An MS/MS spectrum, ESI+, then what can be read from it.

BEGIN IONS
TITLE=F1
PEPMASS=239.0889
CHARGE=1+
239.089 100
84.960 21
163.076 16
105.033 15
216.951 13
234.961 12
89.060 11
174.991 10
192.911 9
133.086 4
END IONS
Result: Reads as calcium adduct ion (CaC10H19N2S+). Retention time: 617 s.

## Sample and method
MS platform: Q Exactive
Sample: run type: blank
Title: ONR RatStudy
Accession: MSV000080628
